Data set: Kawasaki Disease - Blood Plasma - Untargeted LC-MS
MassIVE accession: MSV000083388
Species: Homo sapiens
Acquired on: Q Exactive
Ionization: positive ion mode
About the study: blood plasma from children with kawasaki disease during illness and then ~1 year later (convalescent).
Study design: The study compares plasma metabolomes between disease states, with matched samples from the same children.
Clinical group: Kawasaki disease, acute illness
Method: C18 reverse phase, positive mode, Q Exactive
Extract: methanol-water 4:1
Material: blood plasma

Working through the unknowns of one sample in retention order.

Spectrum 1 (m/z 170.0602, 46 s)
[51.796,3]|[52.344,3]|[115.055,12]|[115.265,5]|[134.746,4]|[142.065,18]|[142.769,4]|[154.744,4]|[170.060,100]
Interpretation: Composition C11H8NO+; not identified further. Estimated probability 1.00.
Ranked candidates: 3-amino-2-naphthoic acid, Nc1cc2ccccc2cc1C(=O)O as [M+H-H2O]+: 13% | Indoleacrylic acid, O=C(O)C=Cc1c[nH]c2ccccc12 as [M+H-H2O]+: 4% | pyrrolo[1,2-a]indol-4-one, O=C1c2ccccc2-n2cccc21 as [M+H]+: 4% | 2H-indeno[1,2-c]pyrrol-4-one, O=C1c2ccccc2-c2c[nH]cc21 as [M+H]+: 3% | 1H-indeno[1,2-b]pyrrol-4-one, O=C1c2ccccc2-c2[nH]ccc21 as [M+H]+: 3% | other: 73%
Annotated peaks: 115.055 C9H7+ | 142.065 C10H8N+ | 170.060 C11H8NO+ (precursor)

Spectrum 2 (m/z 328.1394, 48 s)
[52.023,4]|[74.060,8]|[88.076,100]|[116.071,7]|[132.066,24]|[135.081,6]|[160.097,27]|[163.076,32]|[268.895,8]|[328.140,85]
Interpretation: Tentative formulas, best first: C15H22NO7+ (score 0.88, explains 88%). Under C15H22NO7+: fragments: 163.076 C10H11O2+, 160.097 C7H14NO3+, 135.081 C9H11O+. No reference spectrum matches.

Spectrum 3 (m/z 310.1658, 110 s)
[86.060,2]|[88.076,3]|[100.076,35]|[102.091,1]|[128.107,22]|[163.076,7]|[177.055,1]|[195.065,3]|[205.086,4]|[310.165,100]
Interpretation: Best ion formula, uncertain: C16H24NO5+. Estimated probability 0.65.
Annotated peaks: 86.060 C4H8NO+ | 88.076 C4H10NO+ | 100.076 C5H10NO+ | 128.107 C7H14NO+ | 163.076 C10H11O2+ | 195.065 C10H11O4+ | 205.086 C12H13O3+ | 310.165 C16H24NO5+ (precursor)
